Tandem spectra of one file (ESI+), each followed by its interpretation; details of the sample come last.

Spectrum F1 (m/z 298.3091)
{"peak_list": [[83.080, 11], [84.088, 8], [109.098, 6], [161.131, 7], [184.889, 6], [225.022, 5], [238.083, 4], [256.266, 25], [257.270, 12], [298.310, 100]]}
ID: Ion formula C19H40NO+; adduct and structure open. A better scan would help confirm this. Eluted at 7.8 min.

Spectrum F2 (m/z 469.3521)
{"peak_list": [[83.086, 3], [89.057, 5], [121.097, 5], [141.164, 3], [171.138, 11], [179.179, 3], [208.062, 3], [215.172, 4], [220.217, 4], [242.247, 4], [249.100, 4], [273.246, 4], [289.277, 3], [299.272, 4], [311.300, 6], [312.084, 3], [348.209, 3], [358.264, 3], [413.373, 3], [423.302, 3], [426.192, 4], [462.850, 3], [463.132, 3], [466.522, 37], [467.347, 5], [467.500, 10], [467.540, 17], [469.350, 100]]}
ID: Best ion formula, uncertain: C27H49O6+. A better scan would help confirm this. Eluted at 7.9 min.

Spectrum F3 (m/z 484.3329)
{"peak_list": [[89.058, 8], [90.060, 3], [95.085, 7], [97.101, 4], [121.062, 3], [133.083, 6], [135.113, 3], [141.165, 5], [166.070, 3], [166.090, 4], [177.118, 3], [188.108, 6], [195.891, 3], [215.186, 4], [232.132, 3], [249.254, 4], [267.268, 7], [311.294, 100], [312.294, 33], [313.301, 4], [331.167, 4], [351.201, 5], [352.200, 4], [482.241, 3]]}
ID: By mass alone: 95.085 C7H11+, 89.058 C4H9O2+. Formula: undetermined. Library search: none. Eluted at 7.9 min.

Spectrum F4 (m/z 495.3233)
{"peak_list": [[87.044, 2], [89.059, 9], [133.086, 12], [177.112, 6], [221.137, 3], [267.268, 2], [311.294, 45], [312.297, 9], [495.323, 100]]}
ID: By mass alone: 133.086 C6H13O3+, 89.059 C4H9O2+, 87.044 C4H7O2+. Formula: undetermined. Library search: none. Eluted at 7.9 min.

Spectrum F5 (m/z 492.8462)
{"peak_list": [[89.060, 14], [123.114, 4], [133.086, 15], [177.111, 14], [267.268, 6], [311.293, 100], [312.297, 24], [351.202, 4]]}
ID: By mass alone: 133.086 C6H13O3+, 89.060 C4H9O2+. Formula: undetermined. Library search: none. Eluted at 7.9 min.

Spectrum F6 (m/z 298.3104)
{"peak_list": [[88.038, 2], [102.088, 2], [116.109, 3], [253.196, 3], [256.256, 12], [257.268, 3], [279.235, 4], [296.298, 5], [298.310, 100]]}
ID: Ion formula C19H40NO+; adduct and structure open. Eluted at 7.9 min.

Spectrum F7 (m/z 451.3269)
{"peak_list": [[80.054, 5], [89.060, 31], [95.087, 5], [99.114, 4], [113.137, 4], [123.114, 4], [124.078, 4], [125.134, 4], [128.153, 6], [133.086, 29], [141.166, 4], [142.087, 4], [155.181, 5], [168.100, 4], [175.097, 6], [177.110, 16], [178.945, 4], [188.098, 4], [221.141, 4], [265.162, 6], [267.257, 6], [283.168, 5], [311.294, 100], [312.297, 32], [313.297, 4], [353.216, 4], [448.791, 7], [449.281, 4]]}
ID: By mass alone: 133.086 C6H13O3+, 89.060 C4H9O2+. Formula: undetermined. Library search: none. Eluted at 7.9 min.

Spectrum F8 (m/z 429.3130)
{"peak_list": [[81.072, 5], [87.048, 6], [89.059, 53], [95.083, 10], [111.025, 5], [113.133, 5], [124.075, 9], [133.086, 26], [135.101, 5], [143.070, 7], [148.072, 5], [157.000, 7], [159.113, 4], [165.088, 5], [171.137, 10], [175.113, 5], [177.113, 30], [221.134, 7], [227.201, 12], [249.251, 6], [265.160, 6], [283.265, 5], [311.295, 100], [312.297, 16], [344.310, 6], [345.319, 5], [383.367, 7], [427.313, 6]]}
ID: By mass alone: 133.086 C6H13O3+, 124.075 C7H10NO+, 113.133 C8H17+, 89.059 C4H9O2+. Formula: undetermined. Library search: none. Eluted at 7.9 min.

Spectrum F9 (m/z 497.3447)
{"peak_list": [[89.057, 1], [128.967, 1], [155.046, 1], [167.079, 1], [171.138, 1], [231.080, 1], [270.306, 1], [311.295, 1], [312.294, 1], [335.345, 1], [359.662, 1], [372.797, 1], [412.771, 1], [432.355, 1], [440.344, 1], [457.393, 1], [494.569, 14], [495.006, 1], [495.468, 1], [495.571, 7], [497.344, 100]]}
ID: Best ion formula, uncertain: C28H49O7+. A better scan would help confirm this. Eluted at 8.0 min.

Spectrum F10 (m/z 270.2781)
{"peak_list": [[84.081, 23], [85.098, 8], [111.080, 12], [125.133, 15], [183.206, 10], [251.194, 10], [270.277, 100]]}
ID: Best ion formula, uncertain: C17H36NO+. Eluted at 8.0 min.

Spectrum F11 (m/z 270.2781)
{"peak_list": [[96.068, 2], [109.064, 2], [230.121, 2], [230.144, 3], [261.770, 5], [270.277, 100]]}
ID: Ion formula C17H36NO+; adduct and structure open. A better scan would help confirm this. Eluted at 8.1 min.

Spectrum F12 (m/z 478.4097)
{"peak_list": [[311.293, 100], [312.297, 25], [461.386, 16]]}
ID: Ion formula C26H56NO6+; adduct and structure open. Some main peaks are unassigned, so the spectrum may be mixed. Eluted at 8.1 min.

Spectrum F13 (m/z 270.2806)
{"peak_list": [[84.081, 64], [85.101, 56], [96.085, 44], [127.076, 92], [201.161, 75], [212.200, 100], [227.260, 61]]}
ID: Ion formula C17H36NO+; adduct and structure open. A better scan would help confirm this. (p = 0.90). Eluted at 8.1 min.
Peaks: 84.081: C5H10N+ (loss of C12H26O); 85.101: C6H13+ (loss of C11H23NO); 212.200: C13H26NO+ (loss of C4H10)
Structure candidates for C17H35NO [M+H]+, most likely first: 9% 3-dodecan-6-yl-1-hydroxypiperidine, CCCCCCC(CCCCC)C1CCCN(O)C1; 4% 1-aminoheptadec-3-en-2-ol, CCCCCCCCCCCCCC=CC(O)CN; 87% none of these

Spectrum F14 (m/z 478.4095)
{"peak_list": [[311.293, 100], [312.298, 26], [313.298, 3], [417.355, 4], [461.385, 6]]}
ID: Ion formula C26H56NO6+; adduct and structure open. Some main peaks are unassigned, so the spectrum may be mixed. Eluted at 8.2 min.

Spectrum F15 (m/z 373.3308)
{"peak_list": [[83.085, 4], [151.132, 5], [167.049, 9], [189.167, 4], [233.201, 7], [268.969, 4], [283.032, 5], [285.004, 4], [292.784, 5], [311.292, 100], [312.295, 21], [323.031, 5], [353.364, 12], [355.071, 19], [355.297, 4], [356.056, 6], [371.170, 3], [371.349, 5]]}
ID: C22H45O4+; most likely C22H44O4 as [M+H]+. No structure assigned. (p = 0.75). Eluted at 8.2 min.
Peaks: 83.085: C6H11+; 311.292: C20H39O2+ (loss of C2H6O2)
Structure candidates for C22H44O4 [M+H]+, most likely first: 45% 2-(2-hydroxyethoxy)ethyl octadecanoate, CCCCCCCCCCCCCCCCCC(=O)OCCOCCO; 15% 2-(2-hydroxyethoxy)ethyl 16-methylheptadecanoate, CC(C)CCCCCCCCCCCCCCC(=O)OCCOCCO; 5% 2-(2-hydroxyethoxy)ethyl 2-octyldecanoate, CCCCCCCCC(CCCCCCCC)C(=O)OCCOCCO; 35% none of these

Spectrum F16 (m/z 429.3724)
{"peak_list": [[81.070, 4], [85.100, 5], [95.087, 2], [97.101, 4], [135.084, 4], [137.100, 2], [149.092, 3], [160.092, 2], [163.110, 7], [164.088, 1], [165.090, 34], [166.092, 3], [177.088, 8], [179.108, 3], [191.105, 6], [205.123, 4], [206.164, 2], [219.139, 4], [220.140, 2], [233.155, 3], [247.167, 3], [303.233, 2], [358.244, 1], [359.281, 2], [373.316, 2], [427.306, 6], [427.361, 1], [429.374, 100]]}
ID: Ion formula C29H49O2+; adduct and structure open. A better scan would help confirm this. (p = 0.96). Eluted at 8.2 min.
Peaks: 81.070: C6H9+; 97.101: C7H13+; 165.090: C10H13O2+; 191.105: C12H15O2+; 205.123: C13H17O2+; 247.167: C16H23O2+ (loss of C13H26); 429.374: C29H49O2+ precursor

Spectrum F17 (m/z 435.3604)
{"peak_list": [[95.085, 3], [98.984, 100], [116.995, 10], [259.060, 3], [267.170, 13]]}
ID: Tentatively Tris(2-ethylhexyl)phosphate, CCCCC(CC)COP(=O)(OCC(CC)CCCC)OCC(CC)CCCC (C24H51O4P, [M+H]+). Class: Organic phosphoric acids and derivatives. (p = 0.66). Eluted at 8.2 min.
Peaks: 98.984: H4O4P+; 267.170: C12H28O4P+ (loss of C12H24)
Structure candidates for C24H51O4P [M+H]+, most likely first: 66% Tris(2-ethylhexyl)phosphate, CCCCC(CC)COP(=O)(OCC(CC)CCCC)OCC(CC)CCCC; 5% dodecyl dihexyl phosphate, CCCCCCCCCCCCOP(=O)(OCCCCCC)OCCCCCC; 29% none of these

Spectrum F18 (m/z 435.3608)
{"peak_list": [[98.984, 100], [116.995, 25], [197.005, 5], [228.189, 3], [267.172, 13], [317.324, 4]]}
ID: Tentatively Tris(2-ethylhexyl)phosphate, CCCCC(CC)COP(=O)(OCC(CC)CCCC)OCC(CC)CCCC (C24H51O4P, [M+H]+). Class: Organic phosphoric acids and derivatives. (p = 0.66). Eluted at 8.3 min.
Peaks: 98.984: H4O4P+; 267.172: C12H28O4P+ (loss of C12H24)
Structure candidates for C24H51O4P [M+H]+, most likely first: 66% Tris(2-ethylhexyl)phosphate, CCCCC(CC)COP(=O)(OCC(CC)CCCC)OCC(CC)CCCC; 5% dodecyl dihexyl phosphate, CCCCCCCCCCCCOP(=O)(OCCCCCC)OCCCCCC; 29% none of these

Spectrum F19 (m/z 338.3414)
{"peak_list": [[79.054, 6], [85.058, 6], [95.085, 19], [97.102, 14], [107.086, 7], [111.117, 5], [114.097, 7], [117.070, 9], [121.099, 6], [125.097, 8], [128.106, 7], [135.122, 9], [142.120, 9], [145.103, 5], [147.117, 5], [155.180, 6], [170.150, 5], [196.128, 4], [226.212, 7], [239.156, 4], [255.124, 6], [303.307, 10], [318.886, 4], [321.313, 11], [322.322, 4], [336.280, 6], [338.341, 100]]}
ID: Probably FA 22:1 amide, C22H43NO, as [M+H]+. Eluted at 8.3 min.

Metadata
Source: Homo sapiens
MS platform: maXis
Study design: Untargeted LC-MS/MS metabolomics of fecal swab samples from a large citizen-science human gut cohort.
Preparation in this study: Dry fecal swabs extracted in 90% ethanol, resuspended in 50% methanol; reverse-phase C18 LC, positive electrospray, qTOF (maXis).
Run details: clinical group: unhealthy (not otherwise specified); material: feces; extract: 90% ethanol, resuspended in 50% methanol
Dataset: AmericanGut3K dataset
